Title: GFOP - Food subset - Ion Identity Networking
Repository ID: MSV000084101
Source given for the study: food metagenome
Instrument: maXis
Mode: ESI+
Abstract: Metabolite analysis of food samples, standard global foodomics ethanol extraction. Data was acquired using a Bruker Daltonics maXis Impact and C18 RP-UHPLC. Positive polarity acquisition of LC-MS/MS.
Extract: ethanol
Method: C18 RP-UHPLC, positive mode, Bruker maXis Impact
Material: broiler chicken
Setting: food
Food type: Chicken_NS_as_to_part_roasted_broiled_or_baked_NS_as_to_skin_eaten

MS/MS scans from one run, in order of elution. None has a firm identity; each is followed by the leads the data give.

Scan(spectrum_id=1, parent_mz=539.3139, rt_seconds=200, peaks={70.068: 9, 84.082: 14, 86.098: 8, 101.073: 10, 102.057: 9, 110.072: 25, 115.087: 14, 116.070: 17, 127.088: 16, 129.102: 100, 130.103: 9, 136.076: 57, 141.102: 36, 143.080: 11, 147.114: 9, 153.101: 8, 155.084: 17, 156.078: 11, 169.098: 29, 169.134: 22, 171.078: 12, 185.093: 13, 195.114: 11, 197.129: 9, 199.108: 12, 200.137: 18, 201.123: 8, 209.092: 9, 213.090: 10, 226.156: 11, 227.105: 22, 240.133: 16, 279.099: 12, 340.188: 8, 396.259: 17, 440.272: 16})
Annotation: Small ions: 127.088 C6H11N2O+, 116.070 C5H10NO2+, 115.087 C5H11N2O+, 84.082 C5H10N+.

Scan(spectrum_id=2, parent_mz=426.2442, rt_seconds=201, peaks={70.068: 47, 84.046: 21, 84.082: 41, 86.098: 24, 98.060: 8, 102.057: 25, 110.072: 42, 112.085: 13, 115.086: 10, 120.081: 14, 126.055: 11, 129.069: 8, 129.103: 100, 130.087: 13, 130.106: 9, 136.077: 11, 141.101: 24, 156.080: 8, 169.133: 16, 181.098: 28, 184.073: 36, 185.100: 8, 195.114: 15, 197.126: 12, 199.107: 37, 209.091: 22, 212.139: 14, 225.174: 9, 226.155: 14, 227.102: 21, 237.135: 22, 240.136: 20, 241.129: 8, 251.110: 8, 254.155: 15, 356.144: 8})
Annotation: Small ions: 136.077 C8H10NO+, 130.087 C6H12NO2+, 120.081 C8H10N+, 115.086 C5H11N2O+.

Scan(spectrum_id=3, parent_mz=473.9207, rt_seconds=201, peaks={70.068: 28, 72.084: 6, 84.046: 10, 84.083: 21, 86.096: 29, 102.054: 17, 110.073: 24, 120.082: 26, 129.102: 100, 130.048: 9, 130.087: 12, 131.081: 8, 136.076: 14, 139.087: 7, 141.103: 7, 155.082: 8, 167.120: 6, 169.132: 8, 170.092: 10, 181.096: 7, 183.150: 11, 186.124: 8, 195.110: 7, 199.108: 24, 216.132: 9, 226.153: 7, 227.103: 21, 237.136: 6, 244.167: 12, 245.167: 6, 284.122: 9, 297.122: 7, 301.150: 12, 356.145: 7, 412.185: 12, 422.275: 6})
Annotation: Small ions: 141.103 C7H13N2O+, 131.081 C5H11N2O2+, 130.087 C6H12NO2+, 120.082 C8H10N+, 102.054 C4H8NO2+, 86.096 C5H12N+. Possible markers: 120.082 (phenylalanine immonium), 86.096 (leucine or isoleucine immonium).
